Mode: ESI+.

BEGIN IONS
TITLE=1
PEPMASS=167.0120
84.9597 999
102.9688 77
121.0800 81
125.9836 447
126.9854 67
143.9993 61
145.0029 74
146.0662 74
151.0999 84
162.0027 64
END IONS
Reads as inorganic or metal-containing ion. Confidence 0.80. It comes off at 290 s.

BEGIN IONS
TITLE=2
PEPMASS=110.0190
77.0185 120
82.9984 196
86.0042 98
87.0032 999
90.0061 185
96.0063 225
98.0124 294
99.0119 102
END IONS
Likely magnesium adduct ion: MgC2H7O2Na+. Confidence 0.81. It comes off at 311 s.

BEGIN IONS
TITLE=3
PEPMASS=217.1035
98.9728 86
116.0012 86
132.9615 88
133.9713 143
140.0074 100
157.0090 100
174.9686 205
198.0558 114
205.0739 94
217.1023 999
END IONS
Unknown. It comes off at 291 s.

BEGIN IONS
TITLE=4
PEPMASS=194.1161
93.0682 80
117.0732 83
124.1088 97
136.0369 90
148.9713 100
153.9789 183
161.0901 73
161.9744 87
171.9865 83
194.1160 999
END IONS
Ion formula probably C11H16NO2+. A better scan would help confirm this. It comes off at 285 s.

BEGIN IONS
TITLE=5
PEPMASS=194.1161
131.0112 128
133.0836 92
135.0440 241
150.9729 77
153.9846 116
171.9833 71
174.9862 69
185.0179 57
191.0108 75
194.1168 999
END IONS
Ion formula probably C11H16NO2+. A better scan would help confirm this. It comes off at 283 s.

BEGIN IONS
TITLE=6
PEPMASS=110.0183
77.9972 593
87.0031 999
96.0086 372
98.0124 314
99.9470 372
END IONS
Likely magnesium adduct ion: MgC2H7O2Na+. A better scan would help confirm this. Confidence 0.80. It comes off at 312 s.

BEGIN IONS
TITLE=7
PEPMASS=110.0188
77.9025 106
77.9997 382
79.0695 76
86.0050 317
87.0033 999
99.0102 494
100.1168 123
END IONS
Likely magnesium adduct ion: MgC2H7O2Na+. A better scan would help confirm this. Confidence 0.80. It comes off at 288 s.

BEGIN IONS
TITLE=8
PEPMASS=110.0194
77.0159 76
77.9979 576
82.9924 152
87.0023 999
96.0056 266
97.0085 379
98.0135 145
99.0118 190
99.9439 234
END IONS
Likely magnesium adduct ion: MgC2H7O2Na+. Confidence 0.81. It comes off at 301 s.

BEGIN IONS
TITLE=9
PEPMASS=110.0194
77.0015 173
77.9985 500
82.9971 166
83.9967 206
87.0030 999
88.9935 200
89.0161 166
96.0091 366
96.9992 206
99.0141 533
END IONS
Likely magnesium adduct ion: MgC2H7O2Na+. Confidence 0.81. It comes off at 291 s.

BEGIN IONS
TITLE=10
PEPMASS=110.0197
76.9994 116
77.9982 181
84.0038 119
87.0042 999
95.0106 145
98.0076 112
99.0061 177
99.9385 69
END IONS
Likely magnesium adduct ion: MgC2H7O2Na+. A better scan would help confirm this. Confidence 0.80. It comes off at 302 s.

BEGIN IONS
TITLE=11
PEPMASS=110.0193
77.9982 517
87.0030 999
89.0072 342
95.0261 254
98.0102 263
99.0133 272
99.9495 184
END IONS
Likely magnesium adduct ion: MgC2H7O2Na+. A better scan would help confirm this. Confidence 0.80. It comes off at 310 s.

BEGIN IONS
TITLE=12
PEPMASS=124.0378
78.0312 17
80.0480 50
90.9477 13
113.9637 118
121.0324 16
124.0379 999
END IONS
Losses from the precursor: CO2 to 80.0480, CH2O2 to 78.0312. It comes off at 302 s.

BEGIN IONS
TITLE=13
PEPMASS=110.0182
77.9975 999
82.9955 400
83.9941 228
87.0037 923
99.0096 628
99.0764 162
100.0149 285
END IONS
Likely magnesium adduct ion: MgC2H7O2Na+. A better scan would help confirm this. Confidence 0.78. It comes off at 307 s.

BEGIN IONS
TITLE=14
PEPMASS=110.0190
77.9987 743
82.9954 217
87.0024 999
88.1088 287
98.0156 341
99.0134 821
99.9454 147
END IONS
Likely magnesium adduct ion: MgC2H7O2Na+. A better scan would help confirm this. Confidence 0.78. It comes off at 285 s.

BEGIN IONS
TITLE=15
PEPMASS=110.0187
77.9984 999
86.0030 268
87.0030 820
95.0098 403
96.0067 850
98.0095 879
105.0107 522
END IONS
Likely magnesium adduct ion: MgC2H7O2Na+. A better scan would help confirm this. Confidence 0.80. It comes off at 309 s.

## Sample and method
Species: Mus musculus
MS platform: Bruker impact HD (Q-TOF)
Study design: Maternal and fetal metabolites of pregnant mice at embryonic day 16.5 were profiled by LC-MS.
Time: embryonic day 16.5
Project: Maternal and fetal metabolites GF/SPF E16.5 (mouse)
Keywords: Fetomaternal, Germ-Free, Pregnancy, Microbiome
Accession: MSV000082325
